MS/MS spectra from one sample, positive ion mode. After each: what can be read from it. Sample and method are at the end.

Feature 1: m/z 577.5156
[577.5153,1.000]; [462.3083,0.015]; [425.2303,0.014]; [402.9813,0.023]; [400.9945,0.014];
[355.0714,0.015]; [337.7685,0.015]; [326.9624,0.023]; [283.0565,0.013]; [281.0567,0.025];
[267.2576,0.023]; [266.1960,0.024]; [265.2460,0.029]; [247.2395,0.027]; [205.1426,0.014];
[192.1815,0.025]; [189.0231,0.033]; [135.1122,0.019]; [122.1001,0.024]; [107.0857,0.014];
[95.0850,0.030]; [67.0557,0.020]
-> Composition C37H69O4+; not identified further. This scan alone may not settle the call. Retention 832 s. CE 15.

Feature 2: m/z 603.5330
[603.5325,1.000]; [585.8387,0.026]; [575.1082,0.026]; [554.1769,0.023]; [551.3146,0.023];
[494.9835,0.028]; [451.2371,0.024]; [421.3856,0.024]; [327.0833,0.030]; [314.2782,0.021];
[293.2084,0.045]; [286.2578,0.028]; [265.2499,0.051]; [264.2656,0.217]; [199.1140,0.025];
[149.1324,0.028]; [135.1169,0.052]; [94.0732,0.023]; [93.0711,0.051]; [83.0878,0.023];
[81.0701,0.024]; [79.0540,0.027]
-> No confident formula. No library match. Retention 832 s. CE 15.

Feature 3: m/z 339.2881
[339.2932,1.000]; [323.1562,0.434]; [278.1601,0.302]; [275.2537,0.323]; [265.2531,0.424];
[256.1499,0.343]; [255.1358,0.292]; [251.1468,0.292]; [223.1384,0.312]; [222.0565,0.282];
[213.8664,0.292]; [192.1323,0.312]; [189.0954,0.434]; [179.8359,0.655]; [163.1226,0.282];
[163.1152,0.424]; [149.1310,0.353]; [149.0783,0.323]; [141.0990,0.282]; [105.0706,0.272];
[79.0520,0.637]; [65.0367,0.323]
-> No confident formula. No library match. Retention 834 s. CE 15.

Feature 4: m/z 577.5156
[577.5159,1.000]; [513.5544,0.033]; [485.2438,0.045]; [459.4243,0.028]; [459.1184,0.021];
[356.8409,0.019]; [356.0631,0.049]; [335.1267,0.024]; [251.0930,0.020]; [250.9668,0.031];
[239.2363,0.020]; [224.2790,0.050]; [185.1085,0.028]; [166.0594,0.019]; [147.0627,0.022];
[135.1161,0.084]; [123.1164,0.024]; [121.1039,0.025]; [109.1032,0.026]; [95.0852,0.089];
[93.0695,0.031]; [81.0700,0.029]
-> Best ion formula, uncertain: C37H69O4+. This scan alone may not settle the call. Retention 834 s. CE 15.

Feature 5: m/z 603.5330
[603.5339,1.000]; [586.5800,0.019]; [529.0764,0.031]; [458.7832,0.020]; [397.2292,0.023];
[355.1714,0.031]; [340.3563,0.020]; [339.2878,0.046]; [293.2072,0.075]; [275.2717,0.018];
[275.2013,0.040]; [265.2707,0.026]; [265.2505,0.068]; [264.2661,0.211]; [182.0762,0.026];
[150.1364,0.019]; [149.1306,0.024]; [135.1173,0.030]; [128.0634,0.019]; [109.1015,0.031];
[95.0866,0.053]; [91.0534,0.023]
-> Best ion formula, uncertain: C39H71O4+. (p = 0.58). Retention 834 s. CE 15.
Annotated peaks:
- 91.0534: C7H7+
- 95.0866: C7H11+
- 109.1015: C8H13+
- 135.1173: C10H15+
- 149.1306: C11H17+
- 265.2505: C18H33O+
- 275.2013: C18H27O2+
- 275.2717: C20H35+
- 293.2072: C18H29O3+
- 339.2878: C21H39O3+
- 603.5339: C39H71O4+ (precursor)

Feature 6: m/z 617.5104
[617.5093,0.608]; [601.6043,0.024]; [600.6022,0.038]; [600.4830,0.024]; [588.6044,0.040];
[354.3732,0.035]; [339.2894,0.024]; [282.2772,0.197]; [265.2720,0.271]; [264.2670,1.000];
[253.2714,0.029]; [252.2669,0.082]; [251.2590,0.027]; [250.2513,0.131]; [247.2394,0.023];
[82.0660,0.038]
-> Candidate ion formulas, none certain: C34H69N2O7+ (score 0.47, explains 70%). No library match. Retention 835 s. CE 15.

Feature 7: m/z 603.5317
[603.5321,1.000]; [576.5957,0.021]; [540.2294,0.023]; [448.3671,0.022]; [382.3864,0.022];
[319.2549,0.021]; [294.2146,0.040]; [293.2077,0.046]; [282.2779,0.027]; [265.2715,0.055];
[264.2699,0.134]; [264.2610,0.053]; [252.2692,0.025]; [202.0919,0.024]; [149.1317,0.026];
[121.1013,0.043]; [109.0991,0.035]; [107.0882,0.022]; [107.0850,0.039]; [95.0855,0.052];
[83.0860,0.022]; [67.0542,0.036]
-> Best ion formula, uncertain: C39H71O4+. Retention 835 s. CE 15.

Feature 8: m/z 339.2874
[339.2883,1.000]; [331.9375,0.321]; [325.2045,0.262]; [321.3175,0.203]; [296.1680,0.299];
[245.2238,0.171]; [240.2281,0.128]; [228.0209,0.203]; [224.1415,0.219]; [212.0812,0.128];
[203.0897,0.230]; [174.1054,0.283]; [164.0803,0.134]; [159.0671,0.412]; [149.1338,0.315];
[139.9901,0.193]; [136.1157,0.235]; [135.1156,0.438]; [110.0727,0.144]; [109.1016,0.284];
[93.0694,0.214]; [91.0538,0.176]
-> No confident formula. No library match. Retention 835 s. CE 15.

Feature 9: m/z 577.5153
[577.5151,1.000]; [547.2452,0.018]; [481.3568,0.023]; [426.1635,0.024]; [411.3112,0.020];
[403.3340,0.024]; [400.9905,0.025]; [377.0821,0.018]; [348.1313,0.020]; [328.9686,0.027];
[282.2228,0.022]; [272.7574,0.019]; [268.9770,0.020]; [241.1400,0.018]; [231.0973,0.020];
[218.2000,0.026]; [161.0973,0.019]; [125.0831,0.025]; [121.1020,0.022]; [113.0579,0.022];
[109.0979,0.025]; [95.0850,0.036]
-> Best ion formula, uncertain: C37H69O4+. This scan alone may not settle the call. Retention 835 s. CE 15.

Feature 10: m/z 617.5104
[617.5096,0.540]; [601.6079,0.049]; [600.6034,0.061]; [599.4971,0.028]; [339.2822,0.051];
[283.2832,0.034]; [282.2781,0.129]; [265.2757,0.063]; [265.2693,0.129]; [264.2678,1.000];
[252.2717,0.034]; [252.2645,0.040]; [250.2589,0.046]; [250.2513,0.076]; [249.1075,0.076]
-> Candidate ion formulas, none certain: C34H69N2O7+ (score 0.35, explains 65%). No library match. Retention 836 s. CE 15.

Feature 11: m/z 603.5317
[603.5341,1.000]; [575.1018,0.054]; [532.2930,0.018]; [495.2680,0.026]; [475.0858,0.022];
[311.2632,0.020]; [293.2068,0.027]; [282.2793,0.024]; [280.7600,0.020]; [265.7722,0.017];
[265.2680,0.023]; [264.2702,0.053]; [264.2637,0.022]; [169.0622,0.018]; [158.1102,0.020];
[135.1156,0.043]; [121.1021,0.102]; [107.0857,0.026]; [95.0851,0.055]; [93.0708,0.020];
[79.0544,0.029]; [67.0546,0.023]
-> Best ion formula, uncertain: C39H71O4+. The call may need more than this one scan. Retention 836 s. CE 15.

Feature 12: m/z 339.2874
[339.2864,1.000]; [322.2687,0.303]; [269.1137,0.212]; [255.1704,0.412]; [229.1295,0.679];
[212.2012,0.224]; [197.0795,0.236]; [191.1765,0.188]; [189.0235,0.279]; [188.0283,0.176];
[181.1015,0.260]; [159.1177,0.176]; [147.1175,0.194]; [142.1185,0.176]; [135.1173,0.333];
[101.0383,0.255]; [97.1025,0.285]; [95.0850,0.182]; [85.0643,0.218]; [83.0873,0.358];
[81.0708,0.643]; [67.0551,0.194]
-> No confident formula. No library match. Retention 836 s. CE 15.

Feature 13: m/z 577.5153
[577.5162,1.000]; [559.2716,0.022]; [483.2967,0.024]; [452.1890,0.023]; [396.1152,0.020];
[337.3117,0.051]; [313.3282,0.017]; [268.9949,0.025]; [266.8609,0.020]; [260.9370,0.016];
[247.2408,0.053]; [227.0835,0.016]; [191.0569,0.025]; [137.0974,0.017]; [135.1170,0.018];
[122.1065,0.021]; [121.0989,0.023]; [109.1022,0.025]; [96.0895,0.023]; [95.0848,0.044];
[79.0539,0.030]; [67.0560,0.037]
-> Best ion formula, uncertain: C37H69O4+. This scan alone may not settle the call. Retention 836 s. CE 15.

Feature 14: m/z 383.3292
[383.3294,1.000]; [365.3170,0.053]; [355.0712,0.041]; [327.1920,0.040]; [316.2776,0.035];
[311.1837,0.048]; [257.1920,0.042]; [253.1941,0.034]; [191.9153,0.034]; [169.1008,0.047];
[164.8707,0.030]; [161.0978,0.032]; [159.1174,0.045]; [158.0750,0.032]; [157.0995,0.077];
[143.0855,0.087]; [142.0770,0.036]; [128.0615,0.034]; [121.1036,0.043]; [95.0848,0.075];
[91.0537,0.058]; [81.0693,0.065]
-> C27H43O+; most likely C27H44O2 as [M+H-H2O]+. No structure assigned. This scan alone may not settle the call. (p = 0.75). Retention 837 s. CE 15.
Candidates, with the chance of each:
- alfacalcidol, C=C1C(=CC=C2CCCC3(C)C2CCC3C(C)CCCC(C)C)CC(O)CC1O as [M+H-H2O]+, p=43%
- CC(C)CCCC(C)C1CCC2C3=CC=C4CC(=O)CCC4(C)C3CCC21C as [M+H]+, p=10%
- 7-Oxocholesterol, CC(C)CCCC(C)C1CCC2C3C(=O)C=C4CC(O)CCC4(C)C3CCC12C as [M+H-H2O]+, p=9%
- 4beta,7alpha-dihydroxycholesterol, CC(C)CCCC(C)C1CCC2C3C(O)C=C4C(O)C(O)CCC4(C)C3CCC12C as [M+H-2H2O]+, p=3%
- something else, p=35%
Annotated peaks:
- 81.0693: C6H9+
- 91.0537: C7H7+
- 95.0848: C7H11+
- 143.0855: C11H11+
- 157.0995: C12H13+
- 159.1174: C12H15+
- 169.1008: C13H13+
- 253.1941: C19H25+ (C8H18O lost)
- 365.3170: C27H41+ (H2O lost)
- 383.3294: C27H43O+ (precursor)

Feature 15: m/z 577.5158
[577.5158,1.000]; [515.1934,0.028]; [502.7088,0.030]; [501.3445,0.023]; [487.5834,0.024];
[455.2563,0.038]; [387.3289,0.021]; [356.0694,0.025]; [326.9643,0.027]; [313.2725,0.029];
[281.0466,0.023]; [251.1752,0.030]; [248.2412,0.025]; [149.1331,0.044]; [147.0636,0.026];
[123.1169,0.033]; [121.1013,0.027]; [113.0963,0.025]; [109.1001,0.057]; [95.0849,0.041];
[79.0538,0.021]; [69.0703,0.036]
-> Composition C37H69O4+; not identified further. This scan alone may not settle the call. Retention 838 s. CE 15.

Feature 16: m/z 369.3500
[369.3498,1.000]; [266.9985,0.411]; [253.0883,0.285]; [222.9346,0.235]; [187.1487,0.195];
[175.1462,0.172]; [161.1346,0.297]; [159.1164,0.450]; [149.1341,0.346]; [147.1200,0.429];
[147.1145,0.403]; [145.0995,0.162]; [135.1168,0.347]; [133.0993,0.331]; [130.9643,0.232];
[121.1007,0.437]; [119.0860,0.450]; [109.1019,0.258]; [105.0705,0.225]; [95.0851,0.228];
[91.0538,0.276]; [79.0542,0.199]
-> Best ion formula, uncertain: C27H45+. Retention 838 s. CE 15.

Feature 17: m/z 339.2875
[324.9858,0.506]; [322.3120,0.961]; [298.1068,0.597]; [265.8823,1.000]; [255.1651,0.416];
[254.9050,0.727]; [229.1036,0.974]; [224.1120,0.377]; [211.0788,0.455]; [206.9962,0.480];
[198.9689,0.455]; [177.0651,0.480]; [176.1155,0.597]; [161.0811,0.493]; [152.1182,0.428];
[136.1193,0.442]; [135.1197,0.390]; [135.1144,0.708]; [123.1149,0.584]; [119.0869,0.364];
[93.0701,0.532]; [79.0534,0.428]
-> No confident formula. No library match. Retention 839 s. CE 15.

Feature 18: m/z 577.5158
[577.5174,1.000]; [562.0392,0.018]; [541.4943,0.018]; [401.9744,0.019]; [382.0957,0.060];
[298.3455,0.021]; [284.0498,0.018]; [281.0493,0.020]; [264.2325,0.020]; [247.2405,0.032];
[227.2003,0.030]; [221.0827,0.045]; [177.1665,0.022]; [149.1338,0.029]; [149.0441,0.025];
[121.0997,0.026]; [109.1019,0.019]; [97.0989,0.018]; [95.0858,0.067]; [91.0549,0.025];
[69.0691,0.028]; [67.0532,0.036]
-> Composition C37H69O4+; not identified further. This scan alone may not settle the call. Retention 839 s. CE 15.

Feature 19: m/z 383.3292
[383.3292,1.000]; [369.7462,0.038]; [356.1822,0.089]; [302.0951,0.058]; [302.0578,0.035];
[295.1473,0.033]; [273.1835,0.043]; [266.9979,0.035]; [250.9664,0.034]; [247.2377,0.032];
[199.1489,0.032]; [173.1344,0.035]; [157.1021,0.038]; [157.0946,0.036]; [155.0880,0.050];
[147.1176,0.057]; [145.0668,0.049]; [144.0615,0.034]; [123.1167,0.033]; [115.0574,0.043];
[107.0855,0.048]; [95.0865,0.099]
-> Best ion formula, uncertain: C27H43O+. Retention 840 s. CE 15.

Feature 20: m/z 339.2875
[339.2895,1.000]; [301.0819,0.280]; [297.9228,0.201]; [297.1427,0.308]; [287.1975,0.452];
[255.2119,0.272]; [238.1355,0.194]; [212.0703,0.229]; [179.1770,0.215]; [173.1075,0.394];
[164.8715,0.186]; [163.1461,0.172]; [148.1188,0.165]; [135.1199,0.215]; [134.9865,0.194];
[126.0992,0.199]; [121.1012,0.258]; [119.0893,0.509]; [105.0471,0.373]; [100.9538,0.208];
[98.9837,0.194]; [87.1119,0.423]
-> No confident formula. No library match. Retention 840 s. CE 15.

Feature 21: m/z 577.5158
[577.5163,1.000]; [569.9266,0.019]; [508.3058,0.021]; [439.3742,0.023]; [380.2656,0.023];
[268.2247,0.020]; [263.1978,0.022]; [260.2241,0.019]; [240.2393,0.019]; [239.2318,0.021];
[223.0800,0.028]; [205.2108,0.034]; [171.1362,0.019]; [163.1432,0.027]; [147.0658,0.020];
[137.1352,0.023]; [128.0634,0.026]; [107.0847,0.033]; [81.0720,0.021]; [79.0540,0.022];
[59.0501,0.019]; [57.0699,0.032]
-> Composition C37H69O4+; not identified further. This scan alone may not settle the call. Retention 840 s. CE 15.

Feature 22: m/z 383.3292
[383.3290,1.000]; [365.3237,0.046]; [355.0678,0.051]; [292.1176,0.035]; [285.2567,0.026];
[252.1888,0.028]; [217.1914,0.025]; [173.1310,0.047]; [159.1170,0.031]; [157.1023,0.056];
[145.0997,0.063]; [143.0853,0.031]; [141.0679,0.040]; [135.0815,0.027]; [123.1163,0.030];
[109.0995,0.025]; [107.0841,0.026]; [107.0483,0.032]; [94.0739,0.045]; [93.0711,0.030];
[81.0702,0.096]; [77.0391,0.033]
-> Best ion formula, uncertain: C27H43O+. Likely class: Steroids and steroid derivatives. (p = 0.87). Retention 840 s. CE 15.
Candidates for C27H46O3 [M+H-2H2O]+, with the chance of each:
- 7alpha,25-dihydroxycholesterol, CC(CCCC(C)(C)O)C1CCC2C3C(O)C=C4CC(O)CCC4(C)C3CCC12C, p=7%
- cholest-5-ene-3beta,7alpha,26-triol, CC(CO)CCCC(C)C1CCC2C3C(O)C=C4CC(O)CCC4(C)C3CCC12C, p=6%
- 4beta,7alpha-dihydroxycholesterol, CC(C)CCCC(C)C1CCC2C3C(O)C=C4C(O)C(O)CCC4(C)C3CCC12C, p=5%
- something else, p=82%
Annotated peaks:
- 77.0391: C6H5+
- 81.0702: C6H9+
- 93.0711: C7H9+
- 107.0483: C7H7O+
- 107.0841: C8H11+
- 109.0995: C8H13+
- 123.1163: C9H15+
- 135.0815: C9H11O+
- 141.0679: C11H9+
- 143.0853: C11H11+
- 145.0997: C11H13+
- 157.1023: C12H13+
- 159.1170: C12H15+
- 173.1310: C13H17+
- 285.2567: C21H33+ (C6H10O lost)
- 383.3290: C27H43O+ (precursor)

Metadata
Instrument: Waters SYNAPT G2-S
